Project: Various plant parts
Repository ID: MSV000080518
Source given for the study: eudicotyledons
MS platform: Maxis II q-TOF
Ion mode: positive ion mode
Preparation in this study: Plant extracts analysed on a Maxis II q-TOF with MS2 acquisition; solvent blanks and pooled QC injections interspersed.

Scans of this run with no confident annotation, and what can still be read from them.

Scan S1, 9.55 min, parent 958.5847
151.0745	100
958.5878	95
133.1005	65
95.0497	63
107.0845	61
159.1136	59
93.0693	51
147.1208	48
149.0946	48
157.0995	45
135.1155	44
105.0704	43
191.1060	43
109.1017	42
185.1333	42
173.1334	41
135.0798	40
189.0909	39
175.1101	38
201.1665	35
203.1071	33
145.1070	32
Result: Tentative composition C53H84NO14+.

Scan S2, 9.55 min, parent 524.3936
135.1161	100
93.0690	51	C7H9+
107.0877	44
121.1028	40
145.1026	40
109.1009	38	C8H13+
159.1163	30
147.1181	30
173.1321	30	C13H17+
105.0674	28
125.0966	27	C8H13O+
161.1333	26
119.0850	25	C9H11+
189.1643	24	C14H21+
81.0692	24	C6H9+
357.2789	24
201.1621	21
131.0862	20	C10H11+
95.0855	20	C7H11+
133.0981	20
137.0973	18
97.0646	17	C6H9O+
Result: Tentative composition C30H54NO6+. This ion alone may not settle the call. Confidence 0.58.

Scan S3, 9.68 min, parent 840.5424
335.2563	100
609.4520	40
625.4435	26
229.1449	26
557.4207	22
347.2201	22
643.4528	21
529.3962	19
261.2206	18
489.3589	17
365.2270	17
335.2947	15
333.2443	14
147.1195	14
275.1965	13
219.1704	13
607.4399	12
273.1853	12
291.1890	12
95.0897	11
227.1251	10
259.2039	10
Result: No annotation.

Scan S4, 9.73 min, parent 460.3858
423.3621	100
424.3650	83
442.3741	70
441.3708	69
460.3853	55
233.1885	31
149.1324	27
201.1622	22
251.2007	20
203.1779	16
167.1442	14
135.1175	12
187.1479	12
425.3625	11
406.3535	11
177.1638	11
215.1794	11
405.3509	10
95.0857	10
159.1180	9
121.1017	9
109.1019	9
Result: Mass differences fit H2O to 442.3741, 2 H2O to 424.3650, 3 H2O to 406.3535. By mass alone: 95.0857 C7H11+.

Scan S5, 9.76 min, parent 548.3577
207.1009	100	C12H15O3+
247.1305	26
548.3605	25	precursor
165.0901	23	C10H13O2+
88.0732	11
205.1242	11
133.1014	10
369.2404	10
387.2504	9
208.1075	7
79.0542	6	C6H7+
248.1301	6
233.1476	5
179.1029	5
247.1759	5
89.0781	5
93.0709	4
405.2571	4
131.0953	4
Result: Tentative composition C31H50NO7+. Confidence 0.86.

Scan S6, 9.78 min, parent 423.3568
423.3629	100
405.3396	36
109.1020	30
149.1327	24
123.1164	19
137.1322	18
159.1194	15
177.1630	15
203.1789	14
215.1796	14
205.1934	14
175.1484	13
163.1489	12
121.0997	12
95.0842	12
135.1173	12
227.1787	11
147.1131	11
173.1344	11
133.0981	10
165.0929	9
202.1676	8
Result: By mass alone: 137.1322 C10H17+.

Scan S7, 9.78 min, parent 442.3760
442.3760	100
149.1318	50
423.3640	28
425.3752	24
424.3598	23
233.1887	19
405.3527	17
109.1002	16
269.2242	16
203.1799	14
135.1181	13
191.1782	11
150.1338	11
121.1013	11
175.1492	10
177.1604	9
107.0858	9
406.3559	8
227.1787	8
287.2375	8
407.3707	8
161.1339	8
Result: The ion is C30H49O2+. What was isolated is the M+1 isotope of that ion.

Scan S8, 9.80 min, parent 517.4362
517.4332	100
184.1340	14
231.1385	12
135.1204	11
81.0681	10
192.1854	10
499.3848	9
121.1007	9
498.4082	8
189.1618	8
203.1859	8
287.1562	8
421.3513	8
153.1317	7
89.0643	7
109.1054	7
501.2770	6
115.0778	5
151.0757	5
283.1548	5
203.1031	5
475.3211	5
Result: The ion is C32H57N2O3+. This ion alone may not settle the call.

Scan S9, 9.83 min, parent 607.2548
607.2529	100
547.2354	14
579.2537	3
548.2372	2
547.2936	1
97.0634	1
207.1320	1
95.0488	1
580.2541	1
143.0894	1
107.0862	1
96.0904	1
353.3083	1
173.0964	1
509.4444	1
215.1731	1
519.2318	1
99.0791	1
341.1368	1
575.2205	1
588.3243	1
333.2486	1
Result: Tentative composition C35H35N4O6+.

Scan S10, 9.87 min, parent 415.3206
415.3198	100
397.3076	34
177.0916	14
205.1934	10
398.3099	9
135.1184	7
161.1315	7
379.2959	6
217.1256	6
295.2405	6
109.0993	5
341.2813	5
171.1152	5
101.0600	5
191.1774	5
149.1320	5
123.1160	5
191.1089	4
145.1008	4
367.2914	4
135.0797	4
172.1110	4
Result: The ion is C27H43O3+.

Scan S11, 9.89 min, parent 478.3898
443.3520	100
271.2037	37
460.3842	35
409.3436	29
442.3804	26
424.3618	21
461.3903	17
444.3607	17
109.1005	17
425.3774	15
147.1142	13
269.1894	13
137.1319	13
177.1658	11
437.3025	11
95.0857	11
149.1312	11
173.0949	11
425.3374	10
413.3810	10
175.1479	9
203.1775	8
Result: Tentative composition C29H52NO4+. This scan alone may not settle the call.

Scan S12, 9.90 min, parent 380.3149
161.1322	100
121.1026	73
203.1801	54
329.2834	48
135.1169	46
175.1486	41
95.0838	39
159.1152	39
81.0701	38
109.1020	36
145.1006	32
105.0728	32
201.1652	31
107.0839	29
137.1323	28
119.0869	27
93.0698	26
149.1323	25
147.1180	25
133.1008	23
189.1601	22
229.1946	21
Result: The ion is C23H42NO3+.

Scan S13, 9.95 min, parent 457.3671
457.3672	100	precursor
421.3464	67	C30H45O+ (loss of 2 H2O)
439.3576	67	C30H47O2+ (loss of H2O)
165.0907	30	C10H13O2+
249.1829	30
135.1151	27
109.1022	26
107.0864	21	C8H11+
203.1798	21
125.0958	20	C8H13O+
147.1155	20
201.1624	18
166.0923	18
165.1262	18
133.0988	17
121.1004	17
149.1314	17
189.1641	16	C14H21+
440.3574	16
137.1317	15	C10H17+
95.0850	15	C7H11+
403.3363	14	C30H43+ (loss of 3 H2O)
Result: The ion is C30H49O3+. This scan alone may not settle the call. Confidence 0.98.

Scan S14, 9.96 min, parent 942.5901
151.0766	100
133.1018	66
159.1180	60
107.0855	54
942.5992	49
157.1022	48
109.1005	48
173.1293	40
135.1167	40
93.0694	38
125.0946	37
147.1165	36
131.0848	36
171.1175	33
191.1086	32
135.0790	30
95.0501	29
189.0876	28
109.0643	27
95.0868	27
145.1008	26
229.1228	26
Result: By mass alone: 171.1175 C13H15+, 145.1008 C11H13+, 131.0848 C10H11+, 109.1005 C8H13+, 107.0855 C8H11+, 93.0694 C7H9+.

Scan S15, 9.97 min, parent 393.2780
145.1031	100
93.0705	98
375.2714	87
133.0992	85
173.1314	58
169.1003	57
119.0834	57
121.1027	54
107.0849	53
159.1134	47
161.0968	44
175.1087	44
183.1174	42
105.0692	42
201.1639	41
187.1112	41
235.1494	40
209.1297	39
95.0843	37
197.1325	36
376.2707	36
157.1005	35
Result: The ion is C27H37O2+. This scan alone may not settle the call.

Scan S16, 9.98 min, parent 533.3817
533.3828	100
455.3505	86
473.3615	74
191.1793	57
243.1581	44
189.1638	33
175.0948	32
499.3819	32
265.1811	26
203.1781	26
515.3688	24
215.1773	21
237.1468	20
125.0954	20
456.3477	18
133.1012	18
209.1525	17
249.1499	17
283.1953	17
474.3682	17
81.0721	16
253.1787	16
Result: Mass differences fit C2H4O2 to 473.3615.

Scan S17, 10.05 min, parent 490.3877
275.2358	100	C19H31O+
455.3501	87	C30H47O3+ (loss of H2O + NH3)
165.0900	66	C10H13O2+
205.1221	57	C13H17O2+
473.3587	31
421.3436	30
437.3376	28
181.1215	25	C11H17O2+
185.0798	25
109.1019	21	C8H13+
490.3815	20
135.1151	20
456.3542	19
203.1786	19
149.1295	18
125.0973	18
439.3592	17
241.1458	16	C16H19NO+•
301.1666	16
421.3069	16
187.1539	15
175.1482	15
Result: Tentative composition C30H52NO4+. Confidence 0.63.

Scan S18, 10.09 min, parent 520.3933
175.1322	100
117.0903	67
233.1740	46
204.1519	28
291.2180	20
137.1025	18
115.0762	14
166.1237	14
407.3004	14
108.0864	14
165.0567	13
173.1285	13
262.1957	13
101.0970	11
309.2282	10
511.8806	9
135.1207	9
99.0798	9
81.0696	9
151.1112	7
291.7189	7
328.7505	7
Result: By mass alone: 173.1285 C8H17N2O2+, 81.0696 C6H9+. Tentative formulas, best first: C26H54N3O7+ 0.16.

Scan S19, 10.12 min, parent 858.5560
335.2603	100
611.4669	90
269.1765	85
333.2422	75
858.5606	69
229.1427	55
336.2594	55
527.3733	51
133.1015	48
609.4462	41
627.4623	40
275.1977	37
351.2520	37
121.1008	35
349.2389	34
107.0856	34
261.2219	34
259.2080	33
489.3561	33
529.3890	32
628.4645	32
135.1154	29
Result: By mass alone: 107.0856 C8H11+.

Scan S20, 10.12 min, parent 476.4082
441.3727	100	C30H49O2+ (loss of H2O + NH3)
191.1802	48	C14H23+
459.3799	47
423.3578	33
233.1871	25
442.3741	24
135.1160	16
325.2904	13
343.3003	13	C24H39O+
149.1324	13
163.1481	13
251.1988	13
217.1973	13
440.3603	10
177.1666	10
137.1321	10	C10H17+
203.1787	10
201.1666	9
175.1477	9
424.3677	9
147.1142	8
207.1743	8	C14H23O+
Result: Ion C30H54NO3+, likely [M+NH4]+ of C30H50O3; structure open. This scan alone may not settle the call. Confidence 0.84.

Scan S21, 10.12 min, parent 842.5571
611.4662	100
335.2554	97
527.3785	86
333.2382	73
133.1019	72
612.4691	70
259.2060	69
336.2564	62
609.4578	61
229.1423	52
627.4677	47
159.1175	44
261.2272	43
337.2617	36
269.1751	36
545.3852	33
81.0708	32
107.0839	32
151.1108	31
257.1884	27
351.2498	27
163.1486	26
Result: No annotation.

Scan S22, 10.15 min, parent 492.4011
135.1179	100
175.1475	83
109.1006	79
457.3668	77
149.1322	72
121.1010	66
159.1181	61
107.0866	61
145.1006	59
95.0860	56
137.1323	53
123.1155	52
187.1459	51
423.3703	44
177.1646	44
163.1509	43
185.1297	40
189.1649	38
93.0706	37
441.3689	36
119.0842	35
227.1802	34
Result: The ion is C30H54NO4+.
